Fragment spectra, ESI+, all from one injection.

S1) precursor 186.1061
strong (>30%): 186.1055 [C8H16N3S+ precursor] 127.0323 [C5H7N2S+ (C3H9N lost)]
medium (5-30%): 144.0654 138.0546 93.0366 60.0812 [C3H10N+]
weak (<5%): 169.0760 163.1149 126.0548 98.0599 81.0006 79.0210 61.0110
Result: C8H16N3S+; most likely C8H15N3S as [M+H]+. No structure assigned. This scan alone may not settle the call. (p = 0.82). Elutes at 3.9 min.

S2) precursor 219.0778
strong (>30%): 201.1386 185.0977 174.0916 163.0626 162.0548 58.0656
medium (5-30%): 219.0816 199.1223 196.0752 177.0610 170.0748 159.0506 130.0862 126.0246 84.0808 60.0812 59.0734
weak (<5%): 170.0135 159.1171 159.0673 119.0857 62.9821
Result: Low-mass fragments fit 130.0862 C6H12NO2+. Elutes at 3.9 min.

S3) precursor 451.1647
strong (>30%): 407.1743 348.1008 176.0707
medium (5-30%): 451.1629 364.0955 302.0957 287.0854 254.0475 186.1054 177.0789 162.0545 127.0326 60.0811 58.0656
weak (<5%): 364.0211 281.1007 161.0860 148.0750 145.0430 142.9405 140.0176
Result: Tentative formulas, best first: C20H27N4O6S+ (88% of fragment height). Mass differences fit CO2 to 407.1743. Low-mass fragments fit 60.0811 C3H10N+, 58.0656 C3H8N+. Elutes at 3.9 min.

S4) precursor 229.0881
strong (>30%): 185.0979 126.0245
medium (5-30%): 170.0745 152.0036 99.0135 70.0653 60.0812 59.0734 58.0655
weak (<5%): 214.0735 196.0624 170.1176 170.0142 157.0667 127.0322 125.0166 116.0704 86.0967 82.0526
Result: Mass differences fit CO2 to 185.0979. Elutes at 3.9 min.

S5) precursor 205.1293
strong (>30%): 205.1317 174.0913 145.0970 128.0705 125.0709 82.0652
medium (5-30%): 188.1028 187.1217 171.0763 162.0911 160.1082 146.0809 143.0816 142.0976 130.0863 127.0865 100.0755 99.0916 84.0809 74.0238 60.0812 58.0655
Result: Mass differences fit NH3 to 188.1028, CH3NO to 160.1082. Low-mass fragments fit 160.1082 C6H14N3O2+, 146.0809 C6H12NO3+, 145.0970 C6H13N2O2+, 143.0816 C6H11N2O2+, 142.0976 C6H12N3O+, 130.0863 C6H12NO2+, 128.0705 C6H10NO2+, 127.0865 C6H11N2O+, 125.0709 C6H9N2O+, 100.0755 C5H10NO+, 99.0916 C5H11N2+, 84.0809 C5H10N+, 82.0652 C5H8N+, 74.0238 C2H4NO2+, 60.0812 C3H10N+, 58.0655 C3H8N+. Possible markers: 84.0809 (lysine or pipecolate immonium). Elutes at 3.9 min.

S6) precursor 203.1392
strong (>30%): 162.0548 158.1287 116.0705 [C5H10NO2+ (C4H9NO lost)] 88.0869 70.0654 [C4H8N+] 60.0812 [C3H10N+]
medium (5-30%): 185.0963 177.0783 172.1077 158.0926 147.1172 144.0651 [C6H10NO3+ (C3H9N lost)] 133.0983 126.0245 119.0854 115.0864 [C5H11N2O+ (C4H8O2 lost)] 105.0697 [C8H9+ (CH10N2O3 lost)] 98.0599 [C5H8NO+] 81.0700 [C6H9+] 72.0808 [C4H10N+] 71.0608 [C3H7N2+] 58.0655 [C3H8N+]
Result: C9H19N2O3+; most likely C9H18N2O3 as [M+H]+. No structure assigned. Class: Carboxylic acids and derivatives. (p = 0.87). Elutes at 3.9 min.

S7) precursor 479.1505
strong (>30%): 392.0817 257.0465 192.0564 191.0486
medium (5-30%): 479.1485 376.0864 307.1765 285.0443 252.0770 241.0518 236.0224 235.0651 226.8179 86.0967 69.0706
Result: Tentative formulas, best first: C18H27N2O13+ (83% of fragment height). Top candidate: [M+H]+ of C18H26N2O13. Assuming C18H27N2O13+: fragments: 392.0817 C14H18NO12+, 376.0864 C14H18NO11+, 285.0443 C8H13O11+, 86.0967 C5H12N+, 69.0706 C5H9+. Elutes at 3.9 min.

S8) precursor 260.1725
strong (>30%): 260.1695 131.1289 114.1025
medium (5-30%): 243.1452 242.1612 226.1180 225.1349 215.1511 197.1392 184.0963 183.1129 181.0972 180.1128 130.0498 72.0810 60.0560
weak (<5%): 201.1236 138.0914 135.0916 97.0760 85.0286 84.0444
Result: Tentative formulas, best first: C10H22N5O3+ (91% of fragment height). Mass differences fit NH3 to 243.1452, H2O to 242.1612, CH3NO to 215.1511, C5H7NO3 to 131.1289. Low-mass fragments fit 138.0914 C8H12NO+, 135.0916 C8H11N2+, 131.1289 C5H15N4+, 114.1025 C5H12N3+, 97.0760 C5H9N2+, 84.0444 C4H6NO+, 72.0810 C4H10N+. Elutes at 4.0 min.

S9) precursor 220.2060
strong (>30%): 220.2057 [C15H26N+ precursor]
medium (5-30%): 202.1421 175.0946 109.1011 [C8H13+] 59.0688 58.0656 [C3H8N+]
weak (<5%): 202.1578 174.0905 163.0616 147.1168 [C11H15+ (C4H11N lost)] 146.0690 124.1120 [C8H14N+ (C7H12 lost)] 119.0854 [C9H11+] 110.0964 [C7H12N+] 107.0855 [C8H11+] 105.0699 [C8H9+] 98.0963 [C6H12N+] 96.0807 [C6H10N+] 95.0855 [C7H11+] 84.0808 [C5H10N+] 81.0699 [C6H9+] 69.0702 [C5H9+]
Result: Tentative composition C15H26N+. (p = 0.80). Elutes at 4.0 min.

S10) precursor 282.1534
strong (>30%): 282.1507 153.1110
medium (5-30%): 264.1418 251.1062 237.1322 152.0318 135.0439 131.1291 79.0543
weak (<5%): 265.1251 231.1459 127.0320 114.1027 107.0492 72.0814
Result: Tentative formulas, best first: C10H21N5NaO3+ (69% of fragment height). Mass differences fit H2O to 264.1418, CH3NO to 237.1322, C5H7NO3 to 153.1110. Low-mass fragments fit 131.1291 C5H15N4+, 114.1027 C5H12N3+, 107.0492 C7H7O+, 79.0543 C6H7+. Elutes at 4.0 min.

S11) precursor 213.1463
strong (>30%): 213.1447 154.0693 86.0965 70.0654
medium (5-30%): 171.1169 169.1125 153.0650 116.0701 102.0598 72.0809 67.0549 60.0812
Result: Low-mass fragments fit 60.0812 C3H10N+. Elutes at 4.0 min.

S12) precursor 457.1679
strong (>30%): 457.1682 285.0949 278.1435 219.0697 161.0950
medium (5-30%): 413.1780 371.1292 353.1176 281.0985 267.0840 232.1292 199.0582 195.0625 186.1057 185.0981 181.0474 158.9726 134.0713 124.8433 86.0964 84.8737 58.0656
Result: Tentative formulas, best first: C18H29N6O4S2+ (97% of fragment height). Mass differences fit CO2 to 413.1780. Low-mass fragments fit 134.0713 C7H8N3+, 86.0964 C5H12N+, 58.0656 C3H8N+. Possible markers: 86.0964 (leucine or isoleucine immonium). Elutes at 4.0 min.

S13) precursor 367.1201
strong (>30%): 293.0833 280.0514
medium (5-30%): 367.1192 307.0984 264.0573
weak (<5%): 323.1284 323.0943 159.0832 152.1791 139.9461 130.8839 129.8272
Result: Tentative formulas, best first: C20H20N2O3P+ (70% of fragment height); C21H20ClN2O2+ (70% of fragment height). Top candidate: [M+H]+ of C20H19N2O3P. Elutes at 4.0 min.

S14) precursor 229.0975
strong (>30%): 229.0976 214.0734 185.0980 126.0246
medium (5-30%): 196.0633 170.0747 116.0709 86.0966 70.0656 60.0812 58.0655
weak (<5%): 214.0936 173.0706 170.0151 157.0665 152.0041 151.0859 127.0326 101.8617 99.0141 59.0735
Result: Low-mass fragments fit 70.0656 C4H8N+, 60.0812 C3H10N+, 58.0655 C3H8N+. Elutes at 4.0 min.

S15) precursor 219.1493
strong (>30%): 219.1494 [C13H19N2O+ precursor] 201.1386 [C13H17N2+ (H2O lost)] 174.0913 [C11H12NO+ (C2H7N lost)] 58.0656 [C3H8N+]
medium (5-30%): 160.0972 84.0809 [C5H10N+]
weak (<5%): 199.1233 186.1153 163.0626 162.0548 160.0754 159.1174 159.0921 148.0995 134.0967 [C9H12N+ (C4H7NO lost)] 130.0859 118.0859 100.0756 [C5H10NO+] 86.0964 60.0812
Result: Tentatively 5-MeO-DMT, COc1ccc2[nH]cc(CCN(C)C)c2c1 (C13H18N2O, [M+H]+). (p = 0.51). Elutes at 4.0 min.
Possible structures for C13H18N2O [M+H]+ (probability): 5-MeO-DMT, COc1ccc2[nH]cc(CCN(C)C)c2c1, p=0.51; O-Methylpsilocine, COc1cccc2[nH]cc(CCN(C)C)c12, p=0.05; 3-[2-(dimethylamino)ethyl]-6-methyl-1H-indol-4-ol, Cc1cc(O)c2c(CCN(C)C)c[nH]c2c1, p=0.03; something else, p=0.41

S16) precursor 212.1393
strong (>30%): 153.0658 [C7H9N2O2+ (C3H9N lost)]
medium (5-30%): 212.1396 [C10H18N3O2+ precursor] 135.0552 [C7H7N2O+ (C3H11NO lost)] 127.0324 109.0759 [C6H9N2+]
weak (<5%): 189.0676 177.0784 166.0647 162.0549 60.0813
Result: C10H18N3O2+; most likely C10H18N3O2 as [M]+. No structure assigned. (p = 0.71). Elutes at 4.1 min.
Possible structures for C10H18N3O2 [M]+ (probability): C[N+](C)(C)CC(CC(=O)O)c1cnc[nH]1 (in silico), p=0.15; Cn1cncc1CC(C(=O)O)[N+](C)(C)C (in silico), p=0.03; something else, p=0.82

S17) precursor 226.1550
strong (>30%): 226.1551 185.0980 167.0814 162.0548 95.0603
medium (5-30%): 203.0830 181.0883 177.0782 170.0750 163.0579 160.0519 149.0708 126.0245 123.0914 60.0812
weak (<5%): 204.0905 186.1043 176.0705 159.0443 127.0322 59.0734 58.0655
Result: Mass differences fit C3H9N to 167.0814. Low-mass fragments fit 167.0814 C8H11N2O2+, 123.0914 C7H11N2+, 95.0603 C5H7N2+, 60.0812 C3H10N+. Elutes at 4.1 min.

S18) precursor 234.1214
strong (>30%): 175.0476 [C7H8N2NaO2+ (C3H9N lost)] 131.0579 [C6H8N2Na+]
medium (5-30%): 234.1223 [C10H17N3NaO2+ precursor]
weak (<5%): 105.0336
Result: Tentative composition C10H17N3NaO2+. (p = 0.50). Elutes at 4.1 min.

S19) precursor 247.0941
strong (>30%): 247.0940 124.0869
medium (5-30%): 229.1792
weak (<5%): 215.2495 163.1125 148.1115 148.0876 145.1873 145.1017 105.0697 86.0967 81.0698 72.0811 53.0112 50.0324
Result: Tentative composition C12H16NaO4+. This scan alone may not settle the call. Elutes at 4.1 min.

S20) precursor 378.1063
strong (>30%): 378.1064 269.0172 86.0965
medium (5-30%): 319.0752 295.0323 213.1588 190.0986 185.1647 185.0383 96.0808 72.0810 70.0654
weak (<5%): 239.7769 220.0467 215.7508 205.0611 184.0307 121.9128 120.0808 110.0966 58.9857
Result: Tentative formulas, best first: C13H21N3O8P+ (77% of fragment height). Low-mass fragments fit 120.0808 C8H10N+, 110.0966 C7H12N+, 96.0808 C6H10N+, 86.0965 C5H12N+, 72.0810 C4H10N+, 70.0654 C4H8N+. Possible markers: 86.0965 (leucine or isoleucine immonium), 70.0654 (proline immonium). Elutes at 4.1 min.

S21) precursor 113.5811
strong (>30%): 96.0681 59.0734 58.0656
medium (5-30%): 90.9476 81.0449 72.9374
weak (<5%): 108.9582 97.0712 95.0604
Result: No confident match or formula. Elutes at 4.2 min.

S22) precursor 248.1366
strong (>30%): 189.0632 [C8H10N2NaO2+ (C3H9N lost)] 145.0735 [C7H10N2Na+]
weak (<5%): 125.0905 124.0871 [C6H10N3+]
Result: Tentative composition C11H19N3NaO2+. (p = 0.65). Elutes at 4.2 min.

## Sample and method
Source given for the study: environmental samples
Mass spectrometer: Q Exactive
Method: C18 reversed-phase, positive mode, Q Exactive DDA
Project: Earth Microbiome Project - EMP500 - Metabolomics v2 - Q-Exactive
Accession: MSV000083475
